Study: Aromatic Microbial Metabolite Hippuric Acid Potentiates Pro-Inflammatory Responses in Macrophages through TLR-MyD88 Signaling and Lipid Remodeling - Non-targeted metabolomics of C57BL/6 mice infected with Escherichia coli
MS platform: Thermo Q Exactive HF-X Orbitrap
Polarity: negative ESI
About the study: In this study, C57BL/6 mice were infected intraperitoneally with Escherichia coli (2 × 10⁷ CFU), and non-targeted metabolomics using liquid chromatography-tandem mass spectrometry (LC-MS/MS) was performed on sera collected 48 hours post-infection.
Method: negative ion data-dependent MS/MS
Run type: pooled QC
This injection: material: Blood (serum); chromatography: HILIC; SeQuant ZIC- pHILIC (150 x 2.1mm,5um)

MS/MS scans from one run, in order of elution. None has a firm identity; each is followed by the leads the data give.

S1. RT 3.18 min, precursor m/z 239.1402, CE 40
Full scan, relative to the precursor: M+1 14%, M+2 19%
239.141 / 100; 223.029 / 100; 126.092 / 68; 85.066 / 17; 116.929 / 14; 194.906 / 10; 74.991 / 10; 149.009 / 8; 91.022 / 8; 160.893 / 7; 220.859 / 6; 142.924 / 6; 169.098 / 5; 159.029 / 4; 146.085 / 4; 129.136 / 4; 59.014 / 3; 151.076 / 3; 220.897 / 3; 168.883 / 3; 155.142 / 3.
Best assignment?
No formula scored well. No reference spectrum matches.

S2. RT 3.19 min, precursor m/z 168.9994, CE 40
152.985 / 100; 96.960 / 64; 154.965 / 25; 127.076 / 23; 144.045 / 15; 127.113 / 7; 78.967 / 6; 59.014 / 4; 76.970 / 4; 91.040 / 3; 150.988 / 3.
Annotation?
Likely inorganic or metal-containing ion. Confidence 0.80.

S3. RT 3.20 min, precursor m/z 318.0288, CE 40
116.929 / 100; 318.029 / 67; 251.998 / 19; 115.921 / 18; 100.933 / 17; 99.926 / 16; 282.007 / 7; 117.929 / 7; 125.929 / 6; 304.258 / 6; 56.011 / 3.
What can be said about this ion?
Likely inorganic or metal-containing ion. Confidence 0.80.

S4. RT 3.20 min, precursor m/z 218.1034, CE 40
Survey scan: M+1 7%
88.040 / 100 C3H6NO2-; 147.086 / 51; 89.044 / 42; 146.082 / 40 C6H12NO3- (loss of C3H4O2); 201.851 / 22; 133.066 / 15; 71.014 / 14 C3H3O2-; 72.054 / 13; 71.050 / 13 C4H7O-; 203.145 / 12; 100.048 / 9; 139.040 / 6 C7H7O3- (loss of C2H9NO2); 97.947 / 5; 116.929 / 5; 115.015 / 5.
Annotation?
Tentatively pantothenic acid, CC(C)(CO)C(O)C(=O)NCCC(=O)O or a related isomer (C9H17NO5, [M-H]-). Confidence 0.52.
Chance of each structure for C9H17NO5 [M-H]-: pantothenic acid, CC(C)(CO)C(O)C(=O)NCCC(=O)O: 0.43; not listed: 0.57

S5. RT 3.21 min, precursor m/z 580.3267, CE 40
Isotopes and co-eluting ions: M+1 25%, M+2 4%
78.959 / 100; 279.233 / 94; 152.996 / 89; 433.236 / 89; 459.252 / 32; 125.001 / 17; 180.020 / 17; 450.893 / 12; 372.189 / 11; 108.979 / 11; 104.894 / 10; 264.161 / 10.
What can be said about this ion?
Tentative formulas, best first: C27H51NO10P-, score 0.86. If C27H51NO10P-: fragment formulas: 459.252 C23H40O7P-, 433.236 C21H38O7P-, 279.233 C18H31O2-, 264.161 C15H22NO3-, 152.996 C3H6O5P-, 125.001 C2H6O4P-, 78.959 O3P-. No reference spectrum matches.

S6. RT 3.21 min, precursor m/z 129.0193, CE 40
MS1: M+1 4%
85.029 / 100 C4H5O2- (loss of CO2); 129.019 / 44 precursor; 92.129 / 31; 78.000 / 31.
Annotation?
Likely formula C5H6O4 ([M-H]-, ion C5H5O4-). Confidence 0.86.
Chance of each structure for C5H6O4 [M-H]-: Itaconic acid, C=C(CC(=O)O)C(=O)O: 0.30; Citraconic acid, CC(=CC(=O)O)C(=O)O: 0.07; not listed: 0.63

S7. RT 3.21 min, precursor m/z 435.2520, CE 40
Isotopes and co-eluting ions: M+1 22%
256.237 / 100; 152.996 / 80 C3H6O5P-; 78.959 / 73 O3P-; 255.233 / 29 C16H31O2-; 153.999 / 14; 179.011 / 6 C5H8O5P-; 352.987 / 4; 328.208 / 4; 376.732 / 4; 96.970 / 4 H2O4P-; 338.144 / 4; 122.985 / 4; 87.974 / 4; 127.139 / 4; 56.021 / 4.
What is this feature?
Ion formula probably C21H40O7P-. Confidence 0.82.

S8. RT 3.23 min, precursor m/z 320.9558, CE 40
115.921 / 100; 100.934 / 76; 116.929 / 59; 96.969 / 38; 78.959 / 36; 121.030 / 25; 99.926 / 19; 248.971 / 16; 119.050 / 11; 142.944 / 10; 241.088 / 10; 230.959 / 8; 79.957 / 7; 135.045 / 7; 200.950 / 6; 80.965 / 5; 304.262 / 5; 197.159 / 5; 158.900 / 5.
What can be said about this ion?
Likely inorganic or metal-containing ion. Confidence 0.80.

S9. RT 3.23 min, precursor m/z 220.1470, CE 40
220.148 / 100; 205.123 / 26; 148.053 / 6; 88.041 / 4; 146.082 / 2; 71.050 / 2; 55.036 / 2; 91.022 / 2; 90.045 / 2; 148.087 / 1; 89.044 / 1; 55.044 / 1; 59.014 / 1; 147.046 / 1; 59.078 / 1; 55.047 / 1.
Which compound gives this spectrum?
No formula scored well. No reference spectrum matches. The spectrum may be mixed.

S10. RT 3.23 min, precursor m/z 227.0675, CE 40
111.020 / 100 C4H3N2O2-; 208.977 / 14; 183.139 / 13; 209.119 / 13; 227.070 / 12; 93.034 / 9 C6H5O-; 78.959 / 7; 184.063 / 6; 97.065 / 6 C6H9O-; 121.030 / 6 C7H5O2-; 210.955 / 6.
Best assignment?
Tentatively deoxyuridine, O=c1ccn(C2CC(O)C(CO)O2)c(=O)[nH]1 or a related isomer (C9H12N2O5, [M-H]-). Confidence 0.55. The spectrum may be mixed.
Chance of each structure for C9H12N2O5 [M-H]-: deoxyuridine, O=c1ccn(C2CC(O)C(CO)O2)c(=O)[nH]1: 0.22; O=Cc1cn(C2CC(O)C(CO)O2)c(=O)[nH]1: 0.04; O=C1C=NN(C2CC(O)C(CO)O2)C(=O)C1: 0.03; not listed: 0.71

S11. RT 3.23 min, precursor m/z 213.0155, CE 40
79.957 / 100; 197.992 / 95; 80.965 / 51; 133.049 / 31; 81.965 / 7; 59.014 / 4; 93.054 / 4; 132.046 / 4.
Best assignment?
Ion formula probably C7H5N2O6-. The call may need more than this one scan. The spectrum may be mixed.

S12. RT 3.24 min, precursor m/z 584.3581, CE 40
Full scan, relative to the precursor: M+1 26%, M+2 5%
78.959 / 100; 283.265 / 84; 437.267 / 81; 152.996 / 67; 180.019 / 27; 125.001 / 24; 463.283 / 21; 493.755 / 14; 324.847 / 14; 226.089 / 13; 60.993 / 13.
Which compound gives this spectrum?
Tentative formulas, best first: C27H55NO10P-, score 0.76. If C27H55NO10P-: assigned ions: 463.283 C23H44O7P-, 437.267 C21H42O7P-, 283.265 C18H35O2-, 152.996 C3H6O5P-, 125.001 C2H6O4P-, 78.959 O3P-, 60.993 CHO3-. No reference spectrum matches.

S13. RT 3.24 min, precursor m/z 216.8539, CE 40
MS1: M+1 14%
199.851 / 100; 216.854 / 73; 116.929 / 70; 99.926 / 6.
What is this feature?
Likely inorganic or metal-containing ion. Confidence 0.80.

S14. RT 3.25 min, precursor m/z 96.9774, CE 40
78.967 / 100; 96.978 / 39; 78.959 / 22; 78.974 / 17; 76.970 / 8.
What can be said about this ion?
Likely inorganic or metal-containing ion. Confidence 0.80. The spectrum may be mixed.

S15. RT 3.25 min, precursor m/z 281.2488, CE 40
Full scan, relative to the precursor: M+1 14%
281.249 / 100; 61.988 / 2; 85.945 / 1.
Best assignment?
Ion formula C18H33O2-; adduct and structure open. A better scan would help confirm this.

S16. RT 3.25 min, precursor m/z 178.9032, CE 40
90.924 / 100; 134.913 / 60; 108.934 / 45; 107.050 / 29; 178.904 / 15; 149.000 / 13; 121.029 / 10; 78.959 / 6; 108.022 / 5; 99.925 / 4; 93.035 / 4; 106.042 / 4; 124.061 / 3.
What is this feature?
Likely inorganic or metal-containing ion. Confidence 0.80. The spectrum may be mixed.

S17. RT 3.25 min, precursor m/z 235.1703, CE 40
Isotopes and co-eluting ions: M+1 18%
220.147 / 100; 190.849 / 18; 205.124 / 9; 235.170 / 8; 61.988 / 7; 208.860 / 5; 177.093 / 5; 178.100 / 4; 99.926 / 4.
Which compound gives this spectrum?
Tentative formulas, best first: C15H23O2-, score 0.82. If right, neutral C15H24O2, [M-H]-. If C15H23O2-: fragment formulas: 205.124 C13H17O2-, 177.093 C11H13O2-. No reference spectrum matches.

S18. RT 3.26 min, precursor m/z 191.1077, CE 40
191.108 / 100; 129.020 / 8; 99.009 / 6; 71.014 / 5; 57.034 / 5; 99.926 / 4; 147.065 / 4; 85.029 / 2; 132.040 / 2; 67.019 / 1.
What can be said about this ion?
Likely formula C12H16O2 ([M-H]-, ion C12H15O2-).

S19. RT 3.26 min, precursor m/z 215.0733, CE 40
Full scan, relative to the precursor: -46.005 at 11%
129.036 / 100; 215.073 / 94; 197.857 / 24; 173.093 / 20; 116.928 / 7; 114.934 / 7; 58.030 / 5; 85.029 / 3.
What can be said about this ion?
No formula scored well. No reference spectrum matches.

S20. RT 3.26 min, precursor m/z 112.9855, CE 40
68.996 / 100 CF3- (loss of CO2); 112.985 / 4 precursor; 74.103 / 3; 56.052 / 3.
What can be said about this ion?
Likely Trifluoroacetic acid, O=C(O)C(F)(F)F (C2HF3O2, [M-H]-). Class: Carboxylic acids and derivatives. Confidence 0.76.
Chance of each structure for C2HF3O2 [M-H]-: Trifluoroacetic acid, O=C(O)C(F)(F)F: 0.76; not listed: 0.24

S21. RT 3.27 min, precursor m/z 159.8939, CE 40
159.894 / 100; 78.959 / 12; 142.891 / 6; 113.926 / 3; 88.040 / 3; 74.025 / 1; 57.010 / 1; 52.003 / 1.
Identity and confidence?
Likely inorganic or metal-containing ion. Confidence 0.80.

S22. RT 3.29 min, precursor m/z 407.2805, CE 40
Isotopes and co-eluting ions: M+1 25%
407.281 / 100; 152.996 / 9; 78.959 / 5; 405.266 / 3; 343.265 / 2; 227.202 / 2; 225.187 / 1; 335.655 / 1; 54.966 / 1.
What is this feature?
Ion formula probably C24H39O5-.
